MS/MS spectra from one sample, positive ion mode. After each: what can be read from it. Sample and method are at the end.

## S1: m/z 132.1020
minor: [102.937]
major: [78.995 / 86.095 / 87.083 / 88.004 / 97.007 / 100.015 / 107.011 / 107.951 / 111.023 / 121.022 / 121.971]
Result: Ion C6H14NO2+, likely [M+H]+ of C6H13NO2; structure open. Some main peaks are unassigned, so the spectrum may be mixed. Observed at 8.6 min.

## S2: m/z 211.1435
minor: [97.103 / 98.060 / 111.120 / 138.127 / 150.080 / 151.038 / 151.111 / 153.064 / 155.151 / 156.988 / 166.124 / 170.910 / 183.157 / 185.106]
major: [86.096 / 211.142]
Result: Ion C11H19N2O2+, likely [M+H]+ of C11H18N2O2; structure open. Observed at 7.9 min.

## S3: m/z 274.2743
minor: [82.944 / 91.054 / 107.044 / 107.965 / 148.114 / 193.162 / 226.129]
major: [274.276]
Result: Tentative composition C16H36NO2+. Observed at 9.4 min.

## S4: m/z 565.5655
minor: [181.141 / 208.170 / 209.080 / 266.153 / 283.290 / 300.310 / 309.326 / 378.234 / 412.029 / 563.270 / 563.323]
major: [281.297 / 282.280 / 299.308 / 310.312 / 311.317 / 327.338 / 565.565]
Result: Likely N-[2-(hexadecanoylamino)ethyl]octadecanamide, CCCCCCCCCCCCCCCCCC(=O)NCCNC(=O)CCCCCCCCCCCCCCC or a close isomer (C36H72N2O2, [M+H]+). Estimated probability 0.70. Observed at 9.5 min.
Peaks:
565.565 C36H73N2O2+ (precursor)
327.338 C20H43N2O+
310.312 C20H40NO+
309.326 C20H41N2+
282.280 C18H36NO+
208.170 C13H22NO+
Structure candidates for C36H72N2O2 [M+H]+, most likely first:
N-[2-(hexadecanoylamino)ethyl]octadecanamide, CCCCCCCCCCCCCCCCCC(=O)NCCNC(=O)CCCCCCCCCCCCCCC: 70%
not listed: 30%

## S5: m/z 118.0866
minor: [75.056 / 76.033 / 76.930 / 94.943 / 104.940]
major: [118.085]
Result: Composition C5H12NO2+; not identified further. This scan alone may not settle the call. Observed at 8.0 min.

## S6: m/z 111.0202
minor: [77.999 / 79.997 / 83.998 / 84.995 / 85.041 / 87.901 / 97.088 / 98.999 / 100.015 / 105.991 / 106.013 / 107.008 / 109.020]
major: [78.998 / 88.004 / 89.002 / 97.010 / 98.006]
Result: Tentative composition C2H8O3P+. This scan alone may not settle the call. Some main peaks are unassigned, so the spectrum may be mixed. Observed at 8.9 min.

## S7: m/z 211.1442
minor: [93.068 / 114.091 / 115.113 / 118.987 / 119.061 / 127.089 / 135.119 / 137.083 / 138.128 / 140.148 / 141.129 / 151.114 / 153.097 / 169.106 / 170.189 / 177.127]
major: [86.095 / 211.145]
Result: Ion C11H19N2O2+, likely [M+H]+ of C11H18N2O2; structure open. Observed at 9.5 min.

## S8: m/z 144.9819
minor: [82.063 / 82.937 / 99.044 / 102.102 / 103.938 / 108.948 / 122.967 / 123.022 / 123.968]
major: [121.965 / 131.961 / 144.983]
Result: Likely inorganic or metal-containing ion. Estimated probability 0.80. Observed at 9.1 min.

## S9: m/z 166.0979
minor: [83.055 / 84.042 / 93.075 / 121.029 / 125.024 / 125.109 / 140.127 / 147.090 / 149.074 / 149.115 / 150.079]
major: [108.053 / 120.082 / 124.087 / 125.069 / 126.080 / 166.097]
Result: Composition C8H12N3O+; not identified further. This scan alone may not settle the call. Observed at 9.0 min.

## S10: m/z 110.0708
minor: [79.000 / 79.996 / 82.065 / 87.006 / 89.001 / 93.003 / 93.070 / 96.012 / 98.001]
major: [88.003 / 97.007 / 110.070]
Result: Composition C5H8N3+; not identified further. This scan alone may not settle the call. Observed at 9.1 min.

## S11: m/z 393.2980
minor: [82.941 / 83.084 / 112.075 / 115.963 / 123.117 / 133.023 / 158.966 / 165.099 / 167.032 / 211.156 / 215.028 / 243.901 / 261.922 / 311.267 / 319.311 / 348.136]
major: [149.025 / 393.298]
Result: Tentative composition C22H42NaO4+. This scan alone may not settle the call. Observed at 7.6 min.

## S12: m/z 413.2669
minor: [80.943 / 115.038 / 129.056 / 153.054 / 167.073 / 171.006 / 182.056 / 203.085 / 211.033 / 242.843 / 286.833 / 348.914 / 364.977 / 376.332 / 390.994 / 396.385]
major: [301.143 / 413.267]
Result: Composition C24H38NaO4+; not identified further. This scan alone may not settle the call. Observed at 7.6 min.

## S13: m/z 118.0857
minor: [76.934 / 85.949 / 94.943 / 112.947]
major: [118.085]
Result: Composition C5H12NO2+; not identified further. This scan alone may not settle the call. Observed at 8.9 min.

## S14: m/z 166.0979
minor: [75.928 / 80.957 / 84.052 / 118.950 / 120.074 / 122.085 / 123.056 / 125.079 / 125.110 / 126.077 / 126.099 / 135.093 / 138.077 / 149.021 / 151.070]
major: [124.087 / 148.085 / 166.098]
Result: Ion C8H12N3O+, likely [M+H]+ of C8H11N3O; structure open. This scan alone may not settle the call. Estimated probability 0.78. Observed at 9.6 min.
Peaks:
166.098 C8H12N3O+ (precursor)
124.087 C6H10N3+ (loss of C2H2O)
123.056 C6H7N2O+ (loss of C2H5N)
Structure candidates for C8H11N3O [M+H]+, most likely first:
N-(2,5-dimethylpyrimidin-4-yl)acetamide, CC(=O)Nc1nc(C)ncc1C (in silico): 7%
CC(=O)Nc1cnc(C)nc1C (in silico): 3%
CC(=O)Nc1nc(C)cnc1C (in silico): 3%
not listed: 87%

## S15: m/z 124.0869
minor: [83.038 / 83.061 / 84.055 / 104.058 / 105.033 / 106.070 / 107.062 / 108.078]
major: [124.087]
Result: Composition C6H10N3+; not identified further. Observed at 8.1 min.

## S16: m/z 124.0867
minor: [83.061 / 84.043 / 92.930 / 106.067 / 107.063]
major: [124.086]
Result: Composition C6H10N3+; not identified further. Observed at 9.6 min.

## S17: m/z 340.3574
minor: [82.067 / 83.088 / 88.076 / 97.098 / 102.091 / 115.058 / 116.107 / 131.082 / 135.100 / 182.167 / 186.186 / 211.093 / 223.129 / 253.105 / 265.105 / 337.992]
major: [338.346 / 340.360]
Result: Small ions: 135.100 C6H15O3+, 88.076 C4H10NO+. No confident formula. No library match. Observed at 8.4 min.

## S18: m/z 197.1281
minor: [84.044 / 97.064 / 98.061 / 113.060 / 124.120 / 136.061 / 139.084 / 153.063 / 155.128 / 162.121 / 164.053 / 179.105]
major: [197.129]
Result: Ion C10H17N2O2+, likely [M+H]+ of C10H16N2O2; structure open. Observed at 8.2 min.

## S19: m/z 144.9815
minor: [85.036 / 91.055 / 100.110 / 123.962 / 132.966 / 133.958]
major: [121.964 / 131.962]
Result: Likely inorganic or metal-containing ion. Estimated probability 0.80. Observed at 8.5 min.

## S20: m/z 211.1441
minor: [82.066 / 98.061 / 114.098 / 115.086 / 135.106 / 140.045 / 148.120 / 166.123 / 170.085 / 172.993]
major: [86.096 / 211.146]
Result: Precursor loses CH3NO to 166.123. Small ions: 166.123 C10H16NO+, 115.086 C5H11N2O+, 86.096 C5H12N+, 82.066 C5H8N+. Commonly read as 86.096 (leucine or isoleucine immonium), though other structures fit. Ranked ion formulas (unconfirmed): C11H19N2O2+ 0.18. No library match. Observed at 7.3 min.

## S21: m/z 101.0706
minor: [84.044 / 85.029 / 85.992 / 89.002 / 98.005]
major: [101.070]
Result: Tentative composition C4H9N2O+. This scan alone may not settle the call. Observed at 8.8 min.

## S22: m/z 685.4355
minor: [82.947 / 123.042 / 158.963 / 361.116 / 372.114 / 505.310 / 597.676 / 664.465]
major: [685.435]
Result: Tentative composition C42H63NaO4P+. This scan alone may not settle the call. Observed at 9.6 min.

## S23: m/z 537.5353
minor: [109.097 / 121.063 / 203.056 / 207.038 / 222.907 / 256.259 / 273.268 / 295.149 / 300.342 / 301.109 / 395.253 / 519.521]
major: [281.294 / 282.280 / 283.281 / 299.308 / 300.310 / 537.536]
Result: Composition C34H69N2O2+; not identified further. This scan alone may not settle the call. Observed at 7.4 min.

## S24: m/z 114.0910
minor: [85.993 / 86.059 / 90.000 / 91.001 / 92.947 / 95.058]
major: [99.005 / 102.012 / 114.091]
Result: Tentative composition C6H12NO+. This scan alone may not settle the call. Observed at 8.9 min.

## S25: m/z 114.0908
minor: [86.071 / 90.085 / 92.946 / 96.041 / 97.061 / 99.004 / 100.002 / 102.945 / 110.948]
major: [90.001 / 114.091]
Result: Tentative composition C6H12NO+. This scan alone may not settle the call. Observed at 9.5 min.

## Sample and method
Instrument: maXis
Sample: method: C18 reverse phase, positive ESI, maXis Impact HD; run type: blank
Study: HMP cultures full set
